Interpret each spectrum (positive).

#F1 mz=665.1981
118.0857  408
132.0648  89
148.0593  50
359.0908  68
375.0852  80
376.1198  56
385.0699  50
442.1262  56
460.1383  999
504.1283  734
Small ions: 132.0648 C5H10NO3+, 118.0857 C5H12NO2+. Formula candidates: C33H33N2O13+ (87% of fragment height). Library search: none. tR 5.0 min.

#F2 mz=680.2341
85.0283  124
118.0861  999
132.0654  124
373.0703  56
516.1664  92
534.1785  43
Formula candidates: C35H38NO13+ (92% of fragment height). Assuming C35H38NO13+: fragment formulas: 516.1664 C29H26NO8+, 373.0703 C22H13O6+, 85.0283 C4H5O2+. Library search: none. tR 5.1 min.

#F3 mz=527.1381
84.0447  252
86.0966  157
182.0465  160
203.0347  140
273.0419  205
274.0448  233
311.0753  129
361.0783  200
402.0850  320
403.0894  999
C26H24NO11+; most likely C26H23NO11 as [M+H]+. No structure assigned. What was isolated is the M+1 isotope of that ion. tR 5.1 min.

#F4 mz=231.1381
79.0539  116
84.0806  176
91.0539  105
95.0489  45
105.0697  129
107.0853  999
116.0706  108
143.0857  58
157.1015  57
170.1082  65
Small ions: 157.1015 C12H13+, 143.0857 C11H11+, 107.0853 C8H11+, 105.0697 C8H9+, 91.0539 C7H7+, 84.0806 C5H10N+, 79.0539 C6H7+. Formula: undetermined. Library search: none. tR 5.2 min.

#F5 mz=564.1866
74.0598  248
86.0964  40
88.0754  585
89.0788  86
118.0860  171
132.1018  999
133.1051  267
Formula candidates: C30H30NO10+ (75% of fragment height). Assuming C30H30NO10+: fragment formulas: 132.1018 C6H14NO2+, 118.0860 C5H12NO2+, 88.0754 C4H10NO+, 86.0964 C5H12N+, 74.0598 C3H8NO+. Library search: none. tR 5.3 min.

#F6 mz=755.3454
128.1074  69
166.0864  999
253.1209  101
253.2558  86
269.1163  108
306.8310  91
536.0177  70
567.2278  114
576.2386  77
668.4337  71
Small ions: 166.0864 C9H12NO2+, 128.1074 C7H14NO+. Formula: undetermined. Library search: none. tR 5.3 min.

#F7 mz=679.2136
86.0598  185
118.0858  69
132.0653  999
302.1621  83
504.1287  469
Small ions: 132.0653 C5H10NO3+, 118.0858 C5H12NO2+, 86.0598 C4H8NO+. Formula candidates: C34H35N2O13+ (100% of fragment height). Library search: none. tR 5.3 min.

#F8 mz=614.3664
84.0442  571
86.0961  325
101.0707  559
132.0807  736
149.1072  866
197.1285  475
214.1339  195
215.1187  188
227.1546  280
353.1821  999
Ion formula probably C31H48N7O6+. tR 5.3 min.
Peak assignments: 84.0442 C4H6NO+ | 86.0961 C5H12N+ | 101.0707 C4H9N2O+ | 132.0807 C9H10N+ | 149.1072 C9H13N2+ | 197.1285 C10H17N2O2+ | 214.1339 C13H16N3+ | 227.1546 C15H19N2+ | 353.1821 C16H25N4O5+

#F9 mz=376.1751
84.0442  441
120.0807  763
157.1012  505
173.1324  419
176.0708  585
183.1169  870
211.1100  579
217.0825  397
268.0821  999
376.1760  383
Ion formula probably C20H26NO6+. Class: Prenol lipids. tR 5.4 min.
Peak assignments: 157.1012 C12H13+ | 173.1324 C13H17+ | 176.0708 C10H10NO2+ | 183.1169 C14H15+ | 268.0821 C12H14NO6+ | 376.1760 precursor

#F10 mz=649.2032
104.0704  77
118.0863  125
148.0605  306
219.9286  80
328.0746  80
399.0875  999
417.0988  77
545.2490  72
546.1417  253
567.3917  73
Small ions: 148.0605 C5H10NO4+, 118.0863 C5H12NO2+, 104.0704 C4H10NO2+. Formula: undetermined. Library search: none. tR 5.5 min.

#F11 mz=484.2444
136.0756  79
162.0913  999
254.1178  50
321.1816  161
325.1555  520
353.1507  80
Ion formula probably C26H34N3O6+. Class: Carboxylic acids and derivatives. tR 5.5 min.
Peak assignments: 136.0756 C8H10NO+ | 162.0913 C10H12NO+ | 254.1178 C16H16NO2+ | 321.1816 C17H25N2O4+

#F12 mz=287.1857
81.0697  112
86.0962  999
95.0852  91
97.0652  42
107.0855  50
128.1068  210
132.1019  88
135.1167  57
Small ions: 135.1167 C10H15+, 128.1068 C7H14NO+, 107.0855 C8H11+, 95.0852 C7H11+, 86.0962 C5H12N+, 81.0697 C6H9+. Formula: undetermined. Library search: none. tR 5.6 min.

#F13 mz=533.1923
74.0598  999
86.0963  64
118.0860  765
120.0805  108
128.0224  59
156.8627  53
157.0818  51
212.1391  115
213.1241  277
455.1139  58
Small ions: 120.0805 C8H10N+, 118.0860 C5H12NO2+, 86.0963 C5H12N+, 74.0598 C3H8NO+. Formula: undetermined. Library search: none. tR 5.6 min.

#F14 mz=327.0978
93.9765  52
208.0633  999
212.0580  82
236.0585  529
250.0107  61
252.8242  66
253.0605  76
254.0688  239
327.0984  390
Formula candidates: C17H15N2O5+ (79% of fragment height). If right, neutral C17H14N2O5, [M+H]+. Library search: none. tR 5.7 min.

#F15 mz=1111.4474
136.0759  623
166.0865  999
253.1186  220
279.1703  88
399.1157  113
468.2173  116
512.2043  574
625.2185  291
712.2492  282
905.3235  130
Small ions: 166.0865 C9H12NO2+, 136.0759 C8H10NO+. Formula: undetermined. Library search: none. tR 5.7 min.

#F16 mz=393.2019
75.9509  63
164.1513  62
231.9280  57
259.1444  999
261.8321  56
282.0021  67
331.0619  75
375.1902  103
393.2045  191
C20H29N2O6+; most likely C20H28N2O6 as [M+H]+. No structure assigned. Class: Diazanaphthalenes. tR 5.8 min.
Peak assignments: 259.1444 C15H19N2O2+ | 375.1902 C20H27N2O5+ loss of H2O | 393.2045 precursor
Structure candidates for C20H28N2O6 [M+H]+, most likely first: Hunanamycin A, Cc1cc2c3c(c1C)C(C)(C)CCn3c(=O)c(=O)n2CC(O)C(O)C(O)CO: 0.46 | Cc1cc2nc(OCC(O)C(O)C(O)CO)c(=O)n3c2c(c1C)C(C)(C)CC3: 0.17 | none of these: 0.37

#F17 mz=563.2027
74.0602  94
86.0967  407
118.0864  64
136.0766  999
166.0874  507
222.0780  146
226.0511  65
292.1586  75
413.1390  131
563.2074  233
Small ions: 118.0864 C5H12NO2+, 86.0967 C5H12N+, 74.0602 C3H8NO+. Formula: undetermined. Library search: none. tR 5.8 min.

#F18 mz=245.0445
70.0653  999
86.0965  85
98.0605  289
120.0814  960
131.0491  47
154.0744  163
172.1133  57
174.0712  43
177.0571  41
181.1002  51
Small ions: 98.0605 C5H8NO+, 70.0653 C4H8N+. Formula: undetermined. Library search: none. tR 5.8 min.

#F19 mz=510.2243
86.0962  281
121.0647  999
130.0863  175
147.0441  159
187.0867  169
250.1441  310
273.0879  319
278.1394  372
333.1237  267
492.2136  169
Neutral losses: H2O to 492.2136. Small ions: 130.0863 C6H12NO2+, 121.0647 C8H9O+, 86.0962 C5H12N+. Formula: undetermined. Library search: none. tR 5.9 min.

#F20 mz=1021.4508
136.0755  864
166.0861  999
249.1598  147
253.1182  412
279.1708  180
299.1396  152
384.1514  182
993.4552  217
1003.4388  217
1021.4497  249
Neutral losses: H2O to 1003.4388, CO to 993.4552. Small ions: 136.0755 C8H10NO+. Formula: undetermined. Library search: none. tR 5.9 min.

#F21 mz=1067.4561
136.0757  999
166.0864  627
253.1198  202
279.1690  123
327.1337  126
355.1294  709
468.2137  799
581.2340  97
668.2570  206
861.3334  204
Small ions: 166.0864 C9H12NO2+, 136.0757 C8H10NO+. Formula: undetermined. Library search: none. tR 5.9 min.

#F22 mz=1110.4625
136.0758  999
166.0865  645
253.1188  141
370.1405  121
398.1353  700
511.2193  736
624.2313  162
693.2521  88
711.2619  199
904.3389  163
Small ions: 166.0865 C9H12NO2+, 136.0758 C8H10NO+. Formula: undetermined. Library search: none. tR 5.9 min.

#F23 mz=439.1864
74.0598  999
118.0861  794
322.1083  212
Small ions: 118.0861 C5H12NO2+, 74.0598 C3H8NO+. Formula: undetermined. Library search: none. tR 6.1 min.

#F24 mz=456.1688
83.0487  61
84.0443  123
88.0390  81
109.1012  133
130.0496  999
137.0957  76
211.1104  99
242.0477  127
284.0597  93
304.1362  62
Small ions: 137.0957 C9H13O+, 130.0496 C5H8NO3+, 109.1012 C8H13+, 88.0390 C3H6NO2+, 84.0443 C4H6NO+, 83.0487 C5H7O+. Formula candidates: C23H27N3O5P+ (95% of fragment height). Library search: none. tR 6.2 min.

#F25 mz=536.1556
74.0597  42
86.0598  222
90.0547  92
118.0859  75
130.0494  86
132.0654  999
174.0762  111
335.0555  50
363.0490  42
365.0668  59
Small ions: 132.0654 C5H10NO3+, 130.0494 C5H8NO3+, 118.0859 C5H12NO2+, 90.0547 C3H8NO2+, 86.0598 C4H8NO+. Formula: undetermined. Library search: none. tR 6.4 min.

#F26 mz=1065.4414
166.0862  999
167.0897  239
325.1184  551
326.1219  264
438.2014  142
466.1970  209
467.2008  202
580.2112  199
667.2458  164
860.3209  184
Small ions: 166.0862 C9H12NO2+. Formula: undetermined. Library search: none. tR 6.5 min.

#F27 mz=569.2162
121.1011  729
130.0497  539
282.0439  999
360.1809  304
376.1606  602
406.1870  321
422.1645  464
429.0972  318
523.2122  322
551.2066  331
Small ions: 130.0497 C5H8NO3+, 121.1011 C9H13+. Formula: undetermined. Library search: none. tR 6.6 min.

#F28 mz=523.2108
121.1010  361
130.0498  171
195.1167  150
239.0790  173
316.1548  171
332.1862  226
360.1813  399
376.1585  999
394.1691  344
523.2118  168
Small ions: 130.0498 C5H8NO3+, 121.1010 C9H13+. Formula candidates: C25H35N2O8S+ (100% of fragment height). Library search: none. tR 6.6 min.

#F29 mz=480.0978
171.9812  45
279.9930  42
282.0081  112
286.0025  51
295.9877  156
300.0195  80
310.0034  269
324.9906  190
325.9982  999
Formula: undetermined. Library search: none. tR 7.0 min.

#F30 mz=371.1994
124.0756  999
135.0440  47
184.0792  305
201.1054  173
Formula candidates: C18H31N2O4S+ (82% of fragment height). If right, neutral C18H30N2O4S, [M+H]+. Assuming C18H31N2O4S+: peaks explained: 201.1054 C9H17N2OS+, 184.0792 C9H14NOS+, 135.0440 C8H7O2+, 124.0756 C7H10NO+. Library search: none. tR 7.0 min.

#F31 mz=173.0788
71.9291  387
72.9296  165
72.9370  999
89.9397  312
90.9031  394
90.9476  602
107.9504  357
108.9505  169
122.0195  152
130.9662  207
Formula: undetermined. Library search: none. tR 7.3 min.

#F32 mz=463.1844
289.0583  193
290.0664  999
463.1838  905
Ion formula probably C24H28N2NaO6+. tR 7.5 min.
Peak assignments: 289.0583 C15H10N2NaO3+ | 290.0664 C14H12NO6+ | 463.1838 precursor
Structure candidates for C24H28N2O6 [M+Na]+, most likely first: COC(=O)c1cccc2nc3c(C(O)C(CCCC(C)(C)O)C(=O)OC)cccc3nc12: 0.46 | none of these: 0.54

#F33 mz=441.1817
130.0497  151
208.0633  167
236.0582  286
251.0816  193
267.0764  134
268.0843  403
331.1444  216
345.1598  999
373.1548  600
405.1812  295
Small ions: 130.0497 C5H8NO3+. Formula candidates: C27H25N2O4+ (97% of fragment height). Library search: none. tR 7.5 min.

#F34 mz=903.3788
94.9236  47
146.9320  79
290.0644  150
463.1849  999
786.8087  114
Tentatively COC(=O)c1cccc2nc3c(C(O)C(CCCC(C)(C)O)C(=O)OC)cccc3nc12 or a related isomer (C24H28N2O6, [2M+Na]+). Class: Diazanaphthalenes. This ion alone may not settle the call. tR 7.5 min.

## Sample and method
Source: Amycolatopsis japonicum
Instrument: Orbitrap ID-X
Preparation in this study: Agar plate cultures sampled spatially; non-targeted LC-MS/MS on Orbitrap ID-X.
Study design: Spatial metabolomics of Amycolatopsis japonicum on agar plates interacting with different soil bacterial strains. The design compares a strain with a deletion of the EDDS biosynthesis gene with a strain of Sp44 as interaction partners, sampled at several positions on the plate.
This injection: setting: agar plate
Title: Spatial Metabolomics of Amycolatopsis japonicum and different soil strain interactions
